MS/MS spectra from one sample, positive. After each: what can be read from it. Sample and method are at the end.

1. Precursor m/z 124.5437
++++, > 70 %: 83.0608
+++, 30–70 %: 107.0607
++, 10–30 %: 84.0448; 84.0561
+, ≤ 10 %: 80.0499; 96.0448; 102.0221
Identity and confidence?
Unknown. tR 6.1 min.

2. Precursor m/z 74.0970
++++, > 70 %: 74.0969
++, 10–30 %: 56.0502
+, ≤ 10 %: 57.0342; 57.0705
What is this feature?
Ion formula probably C4H12N+. tR 6.3 min.

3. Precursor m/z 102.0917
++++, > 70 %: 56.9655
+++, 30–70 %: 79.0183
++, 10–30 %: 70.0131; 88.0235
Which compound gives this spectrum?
Ion formula probably C5H12NO+. This spectrum alone may not be enough to confirm it. Much of the strong signal is not assigned to this ion. tR 6.1 min.

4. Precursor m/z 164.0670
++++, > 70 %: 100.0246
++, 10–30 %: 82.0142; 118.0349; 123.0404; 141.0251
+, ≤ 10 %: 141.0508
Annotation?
Probably not a sample metabolite as such: magnesium adduct ion, MgC6H10N3O+. Confidence 0.56. tR 6.3 min.

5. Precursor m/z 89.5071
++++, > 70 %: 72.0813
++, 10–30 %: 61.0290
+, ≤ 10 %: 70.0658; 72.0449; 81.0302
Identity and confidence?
Unassigned. tR 6.1 min.

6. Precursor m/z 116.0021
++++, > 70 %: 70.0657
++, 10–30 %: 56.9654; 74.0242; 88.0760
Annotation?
Not annotated. tR 6.3 min.

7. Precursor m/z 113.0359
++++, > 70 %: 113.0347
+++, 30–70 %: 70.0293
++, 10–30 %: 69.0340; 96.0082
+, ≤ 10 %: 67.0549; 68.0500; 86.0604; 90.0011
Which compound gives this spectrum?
[M+H]+ of C4H4N2O2; best candidate, uncertain: Uracil, O=c1cc[nH]c(=O)[nH]1. Confidence 0.52. tR 6.3 min.
Annotated peaks: 70.0293 C3H4NO+ | 96.0082 C4H2NO2+ | 113.0347 C4H5N2O2+ (precursor)
Chance of each structure for C4H4N2O2 [M+H]+: Uracil, O=c1cc[nH]c(=O)[nH]1, p=0.52 | other, p=0.48

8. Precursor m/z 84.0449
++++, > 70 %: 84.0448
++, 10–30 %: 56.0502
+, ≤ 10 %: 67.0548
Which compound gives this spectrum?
Likely formula C4H5NO ([M+H]+, ion C4H6NO+). This scan alone may not settle the call. Confidence 0.75. tR 6.2 min.
Annotated peaks: 56.0502 C3H6N+ | 84.0448 C4H6NO+ (precursor)

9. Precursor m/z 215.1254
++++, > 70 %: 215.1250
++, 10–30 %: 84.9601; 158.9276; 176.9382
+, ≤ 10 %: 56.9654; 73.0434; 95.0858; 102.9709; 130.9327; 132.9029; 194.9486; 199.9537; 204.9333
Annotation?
Likely inorganic or metal-containing ion. Confidence 0.80. tR 6.3 min.

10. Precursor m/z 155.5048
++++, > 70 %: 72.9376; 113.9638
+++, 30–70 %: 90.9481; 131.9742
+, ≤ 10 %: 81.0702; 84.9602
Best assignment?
Likely inorganic or metal-containing ion. Confidence 0.80. tR 6.1 min.

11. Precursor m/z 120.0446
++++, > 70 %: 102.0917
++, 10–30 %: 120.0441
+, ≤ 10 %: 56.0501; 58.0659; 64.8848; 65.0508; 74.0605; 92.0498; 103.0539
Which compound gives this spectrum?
Ion formula probably C7H6NO+. This spectrum alone may not be enough to confirm it. tR 6.1 min.

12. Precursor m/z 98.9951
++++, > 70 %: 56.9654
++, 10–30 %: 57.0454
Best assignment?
Likely inorganic or metal-containing ion. This scan alone may not settle the call. Confidence 0.78. tR 6.2 min.

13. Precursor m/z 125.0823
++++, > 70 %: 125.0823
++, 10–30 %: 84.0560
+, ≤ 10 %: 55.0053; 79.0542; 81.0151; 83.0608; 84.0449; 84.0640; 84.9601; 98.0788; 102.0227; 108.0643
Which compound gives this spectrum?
Small ions: 84.0449 C4H6NO+, 83.0608 C4H7N2+, 79.0542 C6H7+. Commonly read as 84.0449 (glutamate or glutamine fragment), though other structures fit. tR 6.2 min.

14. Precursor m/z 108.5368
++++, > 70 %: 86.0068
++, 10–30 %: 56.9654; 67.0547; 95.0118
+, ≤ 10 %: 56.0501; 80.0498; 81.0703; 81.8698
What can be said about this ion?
Unassigned. tR 6.3 min.

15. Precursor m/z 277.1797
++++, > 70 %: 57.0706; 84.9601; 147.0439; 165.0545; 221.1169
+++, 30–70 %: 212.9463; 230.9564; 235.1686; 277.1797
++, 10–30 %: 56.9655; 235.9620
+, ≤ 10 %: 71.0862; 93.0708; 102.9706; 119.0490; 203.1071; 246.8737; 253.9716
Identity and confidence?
[M+H]+ of C17H24O3; best candidate, uncertain: 3,5-Di-tert-butyl-4-hydroxycinnamic acid, (E)-, CC(C)(C)c1cc(C=CC(=O)O)cc(C(C)(C)C)c1O. Confidence 0.64. tR 6.1 min.
Annotated peaks: 57.0706 C4H9+ | 71.0862 C5H11+ | 93.0708 C7H9+ | 119.0490 C8H7O+ | 147.0439 C9H7O2+ | 165.0545 C9H9O3+ | 203.1071 C13H15O2+ | 221.1169 C13H17O3+ | 235.1686 C15H23O2+ | 277.1797 C17H25O3+ (precursor)
Chance of each structure for C17H24O3 [M+H]+: 3,5-Di-tert-butyl-4-hydroxycinnamic acid, (E)-, CC(C)(C)c1cc(C=CC(=O)O)cc(C(C)(C)C)c1O, p=0.64 | other, p=0.36

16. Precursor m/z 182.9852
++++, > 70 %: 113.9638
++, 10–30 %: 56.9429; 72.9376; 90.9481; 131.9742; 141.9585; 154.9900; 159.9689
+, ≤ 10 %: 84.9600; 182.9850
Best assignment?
Likely inorganic or metal-containing ion. Confidence 0.80. tR 6.3 min.

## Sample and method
Mass spectrometer: Q Exactive Plus
Method: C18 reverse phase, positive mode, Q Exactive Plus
Setting: city: McLoud
State: OK
Extract: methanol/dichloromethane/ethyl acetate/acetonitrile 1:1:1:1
Material: backyard soil
Title: Universtiy of Oklahoma USA soils 2019
Repository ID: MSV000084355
